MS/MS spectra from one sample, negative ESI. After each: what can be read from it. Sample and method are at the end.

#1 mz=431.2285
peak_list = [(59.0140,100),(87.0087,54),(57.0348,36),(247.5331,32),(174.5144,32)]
Peaks explained: 87.0087 C3H3O3-, 59.0140 C2H3O2-. The ion is C21H35O9-. Confidence 0.98. It comes off at 903 s. CE 30.

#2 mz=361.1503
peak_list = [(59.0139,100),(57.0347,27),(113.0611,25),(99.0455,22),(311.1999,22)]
Fragment formulas: 113.0611 C6H9O2-, 99.0455 C5H7O2-, 59.0139 C2H3O2-, 57.0347 C3H5O-. Ion formula probably C16H25O9-. Confidence 0.74. The spectrum may be mixed. It comes off at 899 s. CE 30.

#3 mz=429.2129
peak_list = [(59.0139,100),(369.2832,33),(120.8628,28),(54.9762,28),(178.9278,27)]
Ion formula probably C21H33O9-. A better scan would help confirm this. Much of the strong signal is not assigned to this ion. The spectrum may be mixed. It comes off at 903 s. CE 30.

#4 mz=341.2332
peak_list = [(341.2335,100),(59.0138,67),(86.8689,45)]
Ion formula probably C19H33O5-. A better scan would help confirm this. Confidence 0.86. The spectrum may be mixed. It comes off at 901 s. CE 30.

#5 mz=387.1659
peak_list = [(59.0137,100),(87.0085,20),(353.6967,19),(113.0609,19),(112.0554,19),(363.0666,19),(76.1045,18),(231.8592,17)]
The ion is C18H27O9-. A better scan would help confirm this. Confidence 0.97. The spectrum may be mixed. It comes off at 900 s. CE 30.

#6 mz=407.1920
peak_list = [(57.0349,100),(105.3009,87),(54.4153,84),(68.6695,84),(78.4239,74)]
Ion formula probably C18H31O10-. A better scan would help confirm this. Much of the strong signal is not assigned to this ion. It comes off at 900 s. CE 30.

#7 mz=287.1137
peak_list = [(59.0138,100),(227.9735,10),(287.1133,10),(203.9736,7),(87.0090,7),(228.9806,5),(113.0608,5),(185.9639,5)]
Main product ions: 113.0608 C6H9O2-, 87.0090 C3H3O3-, 59.0138 C2H3O2-. Ion formula probably C13H19O7-. Confidence 0.56. The spectrum may be mixed. It comes off at 903 s. CE 30.

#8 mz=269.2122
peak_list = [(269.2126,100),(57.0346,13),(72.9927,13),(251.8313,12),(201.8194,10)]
Ion formula probably C16H29O3-. Confidence 0.85. The spectrum may be mixed. It comes off at 900 s. CE 30.

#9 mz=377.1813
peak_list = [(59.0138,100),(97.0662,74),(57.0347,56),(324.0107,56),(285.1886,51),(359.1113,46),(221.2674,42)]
Ion formula probably C17H29O9-. A better scan would help confirm this. Confidence 0.83. It comes off at 900 s. CE 30.

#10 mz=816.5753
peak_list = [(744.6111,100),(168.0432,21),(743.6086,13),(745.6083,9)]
Ion formula probably C44H83NO10P-. Much of the strong signal is not assigned to this ion. It comes off at 903 s. CE 30.

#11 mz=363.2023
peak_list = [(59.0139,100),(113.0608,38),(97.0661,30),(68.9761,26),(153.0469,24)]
Ion formula probably C17H31O8-. Confidence 0.72. It comes off at 903 s. CE 30.

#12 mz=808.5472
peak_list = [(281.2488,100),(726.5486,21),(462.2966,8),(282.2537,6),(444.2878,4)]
Ion formula probably C45H79NO9P-. Another ion of the same compound would help confirm this. Confidence 0.56. It comes off at 900 s. CE 30.

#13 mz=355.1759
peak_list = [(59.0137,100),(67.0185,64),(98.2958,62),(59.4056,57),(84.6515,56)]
The ion is C18H27O7-. Another ion of the same compound would help confirm this. The spectrum may be mixed. It comes off at 899 s. CE 30.

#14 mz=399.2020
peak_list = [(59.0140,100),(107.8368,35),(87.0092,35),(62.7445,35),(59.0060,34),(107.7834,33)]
Peaks explained: 87.0092 C3H3O3-, 59.0140 C2H3O2-. The ion is C20H31O8-. Much of the strong signal is not assigned to this ion. The spectrum may be mixed. It comes off at 899 s. CE 30.

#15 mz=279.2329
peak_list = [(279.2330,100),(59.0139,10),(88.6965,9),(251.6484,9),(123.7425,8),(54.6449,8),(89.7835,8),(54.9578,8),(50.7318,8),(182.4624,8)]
The ion is C18H31O2-. Another ion of the same compound would help confirm this. It comes off at 900 s. CE 30.

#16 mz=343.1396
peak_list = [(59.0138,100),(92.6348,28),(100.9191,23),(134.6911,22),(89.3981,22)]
The ion is C16H23O8-. A better scan would help confirm this. Confidence 0.96. The spectrum may be mixed. It comes off at 902 s. CE 30.

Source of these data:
Organism: Caenorhabditis elegans
Acquired on: Thermo Orbitrap ID-X Tribrid
Medium: NGM plates with OP50, 51 mM NaCl
Genotype: osm-8(dr170) mutant
Material: whole worms (day 1 adults)
Method: negative mode lipidomics, C18
Time: day 1 adult
Sample metadata: sample source: C.Elegans tissue
Title: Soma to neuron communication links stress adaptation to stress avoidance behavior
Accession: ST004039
